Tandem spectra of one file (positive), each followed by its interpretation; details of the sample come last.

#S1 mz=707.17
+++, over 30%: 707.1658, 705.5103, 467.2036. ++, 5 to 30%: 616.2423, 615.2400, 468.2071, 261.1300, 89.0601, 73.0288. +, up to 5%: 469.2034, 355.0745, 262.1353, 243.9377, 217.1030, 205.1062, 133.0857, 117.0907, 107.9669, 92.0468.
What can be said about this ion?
Low-mass fragments fit 89.0601 C4H9O2+, 73.0288 C3H5O2+. Retention 19.8 min.

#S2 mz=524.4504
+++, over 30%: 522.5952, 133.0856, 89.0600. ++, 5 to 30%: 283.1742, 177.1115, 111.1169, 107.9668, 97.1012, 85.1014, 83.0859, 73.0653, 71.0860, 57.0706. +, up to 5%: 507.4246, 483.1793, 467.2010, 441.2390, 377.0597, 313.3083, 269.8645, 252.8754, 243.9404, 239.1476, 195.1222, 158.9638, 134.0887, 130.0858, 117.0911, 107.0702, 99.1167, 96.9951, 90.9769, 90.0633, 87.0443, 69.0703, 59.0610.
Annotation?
Low-mass fragments fit 111.1169 C8H15+, 97.1012 C7H13+, 89.0600 C4H9O2+, 85.1014 C6H13+, 83.0859 C6H11+, 73.0653 C4H9O+, 71.0860 C5H11+, 57.0706 C4H9+. Commonly read as 89.0600 (polyethylene glycol unit), though other structures fit. Retention 20.0 min.

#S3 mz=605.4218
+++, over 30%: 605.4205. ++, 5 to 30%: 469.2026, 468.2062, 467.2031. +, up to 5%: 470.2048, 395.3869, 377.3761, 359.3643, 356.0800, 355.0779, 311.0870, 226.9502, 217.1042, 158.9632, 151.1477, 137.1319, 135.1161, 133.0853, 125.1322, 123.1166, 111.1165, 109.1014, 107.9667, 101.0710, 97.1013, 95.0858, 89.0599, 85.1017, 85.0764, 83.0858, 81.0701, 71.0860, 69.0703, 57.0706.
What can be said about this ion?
Low-mass fragments fit 123.1166 C9H15+, 111.1165 C8H15+, 109.1014 C8H13+, 101.0710 C4H9N2O+, 97.1013 C7H13+, 95.0858 C7H11+, 89.0599 C4H9O2+, 85.1017 C6H13+, 83.0858 C6H11+, 81.0701 C6H9+, 71.0860 C5H11+, 69.0703 C5H9+, 57.0706 C4H9+. Retention 20.1 min.

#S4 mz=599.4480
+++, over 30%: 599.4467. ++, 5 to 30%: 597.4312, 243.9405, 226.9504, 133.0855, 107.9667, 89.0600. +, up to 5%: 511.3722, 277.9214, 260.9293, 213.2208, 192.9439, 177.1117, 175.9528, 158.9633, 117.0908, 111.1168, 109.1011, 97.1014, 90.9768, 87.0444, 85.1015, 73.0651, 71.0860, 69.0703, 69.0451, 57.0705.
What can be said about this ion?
Low-mass fragments fit 111.1168 C8H15+, 109.1011 C8H13+, 97.1014 C7H13+, 89.0600 C4H9O2+, 87.0444 C4H7O2+, 85.1015 C6H13+, 73.0651 C4H9O+, 71.0860 C5H11+, 69.0703 C5H9+, 69.0451 C3H5N2+, 57.0705 C4H9+. Commonly read as 89.0600 (polyethylene glycol unit), though other structures fit. Retention 20.1 min.

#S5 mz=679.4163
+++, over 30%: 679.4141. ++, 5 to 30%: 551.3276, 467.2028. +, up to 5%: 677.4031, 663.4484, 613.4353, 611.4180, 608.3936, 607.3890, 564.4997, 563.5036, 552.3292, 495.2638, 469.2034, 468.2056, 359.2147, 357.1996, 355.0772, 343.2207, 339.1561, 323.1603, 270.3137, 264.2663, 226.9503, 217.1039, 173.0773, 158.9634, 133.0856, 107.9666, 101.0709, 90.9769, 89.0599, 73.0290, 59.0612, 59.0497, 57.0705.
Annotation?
Low-mass fragments fit 101.0709 C4H9N2O+, 89.0599 C4H9O2+, 73.0290 C3H5O2+, 59.0612 C2H7N2+, 59.0497 C3H7O+, 57.0705 C4H9+. Commonly read as 89.0599 (polyethylene glycol unit), though other structures fit. Retention 20.2 min.

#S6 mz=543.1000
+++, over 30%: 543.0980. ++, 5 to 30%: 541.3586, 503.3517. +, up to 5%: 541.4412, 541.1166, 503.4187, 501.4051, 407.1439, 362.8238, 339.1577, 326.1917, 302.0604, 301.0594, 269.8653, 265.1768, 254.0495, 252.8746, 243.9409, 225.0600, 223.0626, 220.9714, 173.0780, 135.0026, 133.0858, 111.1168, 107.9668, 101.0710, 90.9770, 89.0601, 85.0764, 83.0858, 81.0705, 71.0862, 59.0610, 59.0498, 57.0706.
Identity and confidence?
Low-mass fragments fit 111.1168 C8H15+, 101.0710 C4H9N2O+, 89.0601 C4H9O2+, 85.0764 C4H9N2+, 83.0858 C6H11+, 81.0705 C6H9+, 71.0862 C5H11+, 59.0610 C2H7N2+, 59.0498 C3H7O+, 57.0706 C4H9+. Commonly read as 89.0601 (polyethylene glycol unit), though other structures fit. Retention 20.2 min.

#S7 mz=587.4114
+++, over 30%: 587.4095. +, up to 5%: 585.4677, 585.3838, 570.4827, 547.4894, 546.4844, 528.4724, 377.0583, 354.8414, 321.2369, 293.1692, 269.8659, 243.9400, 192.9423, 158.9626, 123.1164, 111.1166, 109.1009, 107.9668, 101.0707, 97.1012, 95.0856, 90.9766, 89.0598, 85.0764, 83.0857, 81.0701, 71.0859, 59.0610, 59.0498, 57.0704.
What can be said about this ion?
Low-mass fragments fit 111.1166 C8H15+, 109.1009 C8H13+, 101.0707 C4H9N2O+, 97.1012 C7H13+, 95.0856 C7H11+, 89.0598 C4H9O2+, 85.0764 C4H9N2+, 83.0857 C6H11+, 81.0701 C6H9+, 71.0859 C5H11+, 59.0610 C2H7N2+, 59.0498 C3H7O+, 57.0704 C4H9+. Retention 19.9 min.

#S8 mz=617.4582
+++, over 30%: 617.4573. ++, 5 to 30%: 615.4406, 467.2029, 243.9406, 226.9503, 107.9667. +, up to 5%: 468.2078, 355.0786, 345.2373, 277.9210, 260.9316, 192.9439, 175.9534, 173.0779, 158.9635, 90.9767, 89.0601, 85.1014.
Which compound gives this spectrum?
Low-mass fragments fit 89.0601 C4H9O2+, 85.1014 C6H13+. Retention 19.8 min.

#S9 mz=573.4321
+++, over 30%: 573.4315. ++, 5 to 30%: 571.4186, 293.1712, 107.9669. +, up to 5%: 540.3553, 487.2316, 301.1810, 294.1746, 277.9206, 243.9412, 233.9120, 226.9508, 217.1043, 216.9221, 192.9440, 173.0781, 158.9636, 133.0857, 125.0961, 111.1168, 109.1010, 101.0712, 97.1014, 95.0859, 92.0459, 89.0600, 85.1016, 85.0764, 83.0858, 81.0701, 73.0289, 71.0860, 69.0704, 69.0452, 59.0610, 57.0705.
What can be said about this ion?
Low-mass fragments fit 111.1168 C8H15+, 109.1010 C8H13+, 101.0712 C4H9N2O+, 97.1014 C7H13+, 95.0859 C7H11+, 89.0600 C4H9O2+, 85.1016 C6H13+, 83.0858 C6H11+, 81.0701 C6H9+, 73.0289 C3H5O2+, 71.0860 C5H11+, 69.0452 C3H5N2+, 59.0610 C2H7N2+, 57.0705 C4H9+. Retention 19.7 min.

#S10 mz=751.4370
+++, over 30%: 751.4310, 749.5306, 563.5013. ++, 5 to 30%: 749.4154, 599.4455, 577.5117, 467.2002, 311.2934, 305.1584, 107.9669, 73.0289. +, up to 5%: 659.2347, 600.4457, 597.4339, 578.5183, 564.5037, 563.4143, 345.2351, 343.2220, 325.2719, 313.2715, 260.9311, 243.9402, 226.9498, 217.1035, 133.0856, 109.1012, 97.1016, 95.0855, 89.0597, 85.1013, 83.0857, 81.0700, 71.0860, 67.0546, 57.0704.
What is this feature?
Low-mass fragments fit 95.0855 C7H11+, 89.0597 C4H9O2+, 85.1013 C6H13+, 81.0700 C6H9+, 73.0289 C3H5O2+, 71.0860 C5H11+, 57.0704 C4H9+. Retention 19.8 min.

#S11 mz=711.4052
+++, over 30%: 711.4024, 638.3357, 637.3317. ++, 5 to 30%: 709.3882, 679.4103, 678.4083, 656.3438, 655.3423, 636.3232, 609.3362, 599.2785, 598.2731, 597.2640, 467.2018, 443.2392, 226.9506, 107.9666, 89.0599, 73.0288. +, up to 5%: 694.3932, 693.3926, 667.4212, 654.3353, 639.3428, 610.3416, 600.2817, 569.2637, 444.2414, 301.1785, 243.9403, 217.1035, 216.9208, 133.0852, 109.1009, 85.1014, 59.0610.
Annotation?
Low-mass fragments fit 89.0599 C4H9O2+, 73.0288 C3H5O2+, 59.0610 C2H7N2+. Retention 20.0 min.

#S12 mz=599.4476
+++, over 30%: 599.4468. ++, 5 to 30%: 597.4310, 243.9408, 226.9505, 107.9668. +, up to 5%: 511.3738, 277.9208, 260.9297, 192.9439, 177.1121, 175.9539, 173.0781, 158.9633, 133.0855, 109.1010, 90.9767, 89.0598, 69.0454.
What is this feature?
Low-mass fragments fit 109.1010 C8H13+, 89.0598 C4H9O2+, 69.0454 C3H5N2+. Retention 19.8 min.

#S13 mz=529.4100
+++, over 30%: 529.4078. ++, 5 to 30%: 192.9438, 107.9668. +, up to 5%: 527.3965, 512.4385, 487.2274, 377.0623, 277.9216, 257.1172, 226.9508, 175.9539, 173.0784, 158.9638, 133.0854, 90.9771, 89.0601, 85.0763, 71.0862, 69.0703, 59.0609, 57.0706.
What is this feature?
Low-mass fragments fit 89.0601 C4H9O2+, 85.0763 C4H9N2+, 59.0609 C2H7N2+. Retention 19.8 min.

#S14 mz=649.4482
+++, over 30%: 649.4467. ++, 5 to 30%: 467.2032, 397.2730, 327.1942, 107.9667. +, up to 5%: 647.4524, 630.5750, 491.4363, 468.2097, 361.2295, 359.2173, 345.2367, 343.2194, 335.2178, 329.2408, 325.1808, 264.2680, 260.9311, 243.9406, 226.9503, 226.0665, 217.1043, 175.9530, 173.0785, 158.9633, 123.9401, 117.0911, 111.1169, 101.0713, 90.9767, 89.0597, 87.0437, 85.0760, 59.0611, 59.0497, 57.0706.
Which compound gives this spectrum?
Low-mass fragments fit 117.0911 C6H13O2+, 111.1169 C8H15+, 101.0713 C4H9N2O+, 89.0597 C4H9O2+, 87.0437 C4H7O2+, 85.0760 C4H9N2+, 59.0611 C2H7N2+, 59.0497 C3H7O+, 57.0706 C4H9+. Retention 20.1 min.

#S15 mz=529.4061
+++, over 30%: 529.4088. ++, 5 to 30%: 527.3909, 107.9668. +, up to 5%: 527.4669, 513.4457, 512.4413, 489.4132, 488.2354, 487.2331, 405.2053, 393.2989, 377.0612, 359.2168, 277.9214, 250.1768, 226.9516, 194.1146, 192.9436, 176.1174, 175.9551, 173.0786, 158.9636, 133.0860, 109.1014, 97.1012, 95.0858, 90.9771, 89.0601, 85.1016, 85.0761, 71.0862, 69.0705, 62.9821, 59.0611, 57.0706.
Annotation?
Low-mass fragments fit 89.0601 C4H9O2+, 85.1016 C6H13+, 85.0761 C4H9N2+, 71.0862 C5H11+, 59.0611 C2H7N2+, 57.0706 C4H9+. Retention 20.2 min.

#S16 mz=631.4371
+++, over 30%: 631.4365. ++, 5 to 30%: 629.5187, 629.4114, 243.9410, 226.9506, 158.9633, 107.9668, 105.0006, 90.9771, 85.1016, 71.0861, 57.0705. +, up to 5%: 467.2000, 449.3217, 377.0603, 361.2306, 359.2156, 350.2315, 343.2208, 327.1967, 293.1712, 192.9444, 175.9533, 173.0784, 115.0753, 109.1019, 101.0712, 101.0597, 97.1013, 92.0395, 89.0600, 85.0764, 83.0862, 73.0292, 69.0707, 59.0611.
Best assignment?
Low-mass fragments fit 109.1019 C8H13+, 101.0712 C4H9N2O+, 97.1013 C7H13+, 89.0600 C4H9O2+, 85.1016 C6H13+, 85.0764 C4H9N2+, 83.0862 C6H11+, 73.0292 C3H5O2+, 71.0861 C5H11+, 69.0707 C5H9+, 59.0611 C2H7N2+, 57.0705 C4H9+. Retention 19.9 min.

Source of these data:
Species: Nostoc punctiforme
Mass spectrometer: Q Exactive
Preparation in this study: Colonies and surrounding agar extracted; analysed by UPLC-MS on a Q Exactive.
Extract: colony and surrounding agar
Genotype: pks2 knockout
Strain: ATCC 29133 (PCC 73102)
Dataset: Nostoc punctiforme ATCC 29133
Accession: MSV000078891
